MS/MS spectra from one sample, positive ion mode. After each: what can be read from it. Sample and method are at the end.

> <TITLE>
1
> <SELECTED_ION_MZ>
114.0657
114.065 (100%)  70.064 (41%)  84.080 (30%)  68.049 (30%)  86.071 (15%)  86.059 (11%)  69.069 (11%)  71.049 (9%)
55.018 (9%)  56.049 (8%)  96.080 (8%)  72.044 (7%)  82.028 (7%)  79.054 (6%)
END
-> Mass differences fit CO to 86.071. Ion C4H8N3O+, likely [M+H]+ of C4H7N3O; structure open. tR 762 s.

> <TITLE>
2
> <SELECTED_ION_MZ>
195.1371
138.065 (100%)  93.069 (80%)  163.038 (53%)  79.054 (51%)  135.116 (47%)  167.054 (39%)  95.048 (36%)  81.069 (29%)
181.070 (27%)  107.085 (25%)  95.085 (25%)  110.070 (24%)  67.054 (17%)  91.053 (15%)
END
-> Mass differences fit C2H4O2 to 135.116. Composition C12H19O2+; not identified further. tR 762 s.

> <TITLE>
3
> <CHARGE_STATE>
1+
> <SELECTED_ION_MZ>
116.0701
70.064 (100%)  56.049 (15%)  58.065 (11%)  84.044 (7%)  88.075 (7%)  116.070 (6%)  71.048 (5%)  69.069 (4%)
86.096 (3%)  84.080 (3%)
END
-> Mass differences fit CH2O2 to 70.064, C2H4O2 to 56.049. [M+H]+ of C5H9NO2, probably Proline, O=C(O)C1CCCN1. Likely class: Carboxylic acids and derivatives. tR 762 s.
Chance of each structure for C5H9NO2 [M+H]+: Proline, O=C(O)C1CCCN1 (0.70) | other (0.30)

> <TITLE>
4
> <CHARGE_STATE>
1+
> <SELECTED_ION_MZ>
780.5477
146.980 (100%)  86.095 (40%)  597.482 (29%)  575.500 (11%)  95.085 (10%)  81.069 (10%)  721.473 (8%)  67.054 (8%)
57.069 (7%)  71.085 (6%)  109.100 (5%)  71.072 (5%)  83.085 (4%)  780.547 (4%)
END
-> Ion C42H80NNaO8P+, likely [M+Na]+ of C42H80NO8P; structure open. Likely class: Glycerophospholipids. tR 763 s.

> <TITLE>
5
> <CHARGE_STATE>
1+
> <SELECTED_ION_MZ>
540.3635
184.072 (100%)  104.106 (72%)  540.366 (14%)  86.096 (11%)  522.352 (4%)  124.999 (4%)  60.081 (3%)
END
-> Ion C26H55NO8P+, likely [M+H]+ of C26H54NO8P; structure open. Likely class: Glycerophospholipids. tR 763 s.

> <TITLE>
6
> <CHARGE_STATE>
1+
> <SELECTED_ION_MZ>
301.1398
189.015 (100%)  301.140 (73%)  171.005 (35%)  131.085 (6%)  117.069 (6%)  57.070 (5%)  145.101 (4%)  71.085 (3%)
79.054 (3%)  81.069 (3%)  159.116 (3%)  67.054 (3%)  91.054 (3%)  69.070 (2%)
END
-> Likely MEHP, CCCCC(CC)COC(=O)c1ccccc1C(=O)O or a close isomer (C16H22O4, [M+Na]+). Likely class: Benzene and substituted derivatives. tR 765 s.
Chance of each structure for C16H22O4 [M+Na]+: MEHP, CCCCC(CC)COC(=O)c1ccccc1C(=O)O (0.42) | Octyl hydrogen phthalate, CCCCCCCCOC(=O)c1ccccc1C(=O)O (0.03) | Dibutyl phthalate, CCCCOC(=O)c1ccccc1C(=O)OCCCC (0.03) | other (0.52)

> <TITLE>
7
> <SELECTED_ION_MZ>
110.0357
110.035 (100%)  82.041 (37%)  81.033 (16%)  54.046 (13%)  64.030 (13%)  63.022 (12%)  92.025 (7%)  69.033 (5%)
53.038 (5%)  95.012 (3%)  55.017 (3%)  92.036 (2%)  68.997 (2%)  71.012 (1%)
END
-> Mass differences fit H2O to 92.025, CO to 82.041, CH2O2 to 64.030. By mass alone: 81.033 C5H5O+, 69.033 C4H5O+, 63.022 C5H3+. Formula: undetermined. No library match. tR 767 s.

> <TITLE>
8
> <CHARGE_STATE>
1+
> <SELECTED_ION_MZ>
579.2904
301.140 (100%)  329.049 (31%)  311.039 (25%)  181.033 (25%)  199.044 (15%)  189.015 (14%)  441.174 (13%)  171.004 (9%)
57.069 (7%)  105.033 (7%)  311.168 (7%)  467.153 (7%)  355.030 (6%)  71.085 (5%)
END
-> Best ion formula, uncertain: C32H44NaO8+. tR 767 s.

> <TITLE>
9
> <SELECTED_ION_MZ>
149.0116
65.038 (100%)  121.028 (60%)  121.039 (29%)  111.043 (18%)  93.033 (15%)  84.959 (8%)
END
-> Reads as calcium adduct ion (CaC3H9O4+). This scan alone may not settle the call. tR 769 s.

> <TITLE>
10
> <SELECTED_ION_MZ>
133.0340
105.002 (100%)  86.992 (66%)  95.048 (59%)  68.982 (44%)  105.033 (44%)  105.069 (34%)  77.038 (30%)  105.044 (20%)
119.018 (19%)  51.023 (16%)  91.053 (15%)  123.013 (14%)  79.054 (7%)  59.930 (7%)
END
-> Reads as magnesium adduct ion (MgC3H9O4+). tR 769 s.

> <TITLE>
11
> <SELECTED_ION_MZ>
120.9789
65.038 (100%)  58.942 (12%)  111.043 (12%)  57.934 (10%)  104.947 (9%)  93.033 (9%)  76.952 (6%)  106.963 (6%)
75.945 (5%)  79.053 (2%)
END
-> Reads as inorganic or metal-containing ion. This scan alone may not settle the call. tR 769 s.

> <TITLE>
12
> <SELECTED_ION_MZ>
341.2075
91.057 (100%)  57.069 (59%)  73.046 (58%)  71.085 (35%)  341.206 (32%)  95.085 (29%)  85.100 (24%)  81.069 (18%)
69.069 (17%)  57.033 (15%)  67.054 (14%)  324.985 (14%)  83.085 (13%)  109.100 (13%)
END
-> Ion C20H30NaO3+, likely [M+Na]+ of C20H30O3; structure open. This ion alone may not settle the call. tR 769 s.

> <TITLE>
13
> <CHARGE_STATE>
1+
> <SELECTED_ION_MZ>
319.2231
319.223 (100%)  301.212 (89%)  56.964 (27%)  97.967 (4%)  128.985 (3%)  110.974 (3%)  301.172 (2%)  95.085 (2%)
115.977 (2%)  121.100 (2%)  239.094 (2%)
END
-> Mass differences fit H2O to 301.212. Ion C18H32NaO3+, likely [M+Na]+ of C18H32O3; structure open. tR 770 s.

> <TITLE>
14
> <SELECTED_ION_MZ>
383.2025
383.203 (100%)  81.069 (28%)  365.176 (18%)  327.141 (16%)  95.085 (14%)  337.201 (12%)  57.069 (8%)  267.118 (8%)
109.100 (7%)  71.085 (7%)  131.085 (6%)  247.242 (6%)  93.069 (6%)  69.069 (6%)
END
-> [M+Na]+ of C18H32O7; best candidate, uncertain: Tributyl citrate, CCCCOC(=O)CC(O)(CC(=O)OCCCC)C(=O)OCCCC. This scan alone may not settle the call. tR 770 s.
Chance of each structure for C18H32O7 [M+Na]+: Tributyl citrate, CCCCOC(=O)CC(O)(CC(=O)OCCCC)C(=O)OCCCC (0.52) | other (0.48)

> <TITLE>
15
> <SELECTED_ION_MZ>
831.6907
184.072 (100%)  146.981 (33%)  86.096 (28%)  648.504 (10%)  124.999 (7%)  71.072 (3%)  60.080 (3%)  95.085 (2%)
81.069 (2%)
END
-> Best ion formula, uncertain: C47H96N2O7P+. This ion alone may not settle the call. tR 770 s.

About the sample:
Source: Homo sapiens
Mass spectrometer: Orbitrap Fusion Lumos
Study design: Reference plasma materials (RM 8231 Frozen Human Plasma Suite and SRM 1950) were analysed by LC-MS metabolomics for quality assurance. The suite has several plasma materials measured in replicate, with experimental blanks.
Material: plasma (NIST RM 8231 suite)
Method: C18 HSS T3, positive mode
Group: suite 3 material A
Extract: cold ethanol protein precipitation
Study: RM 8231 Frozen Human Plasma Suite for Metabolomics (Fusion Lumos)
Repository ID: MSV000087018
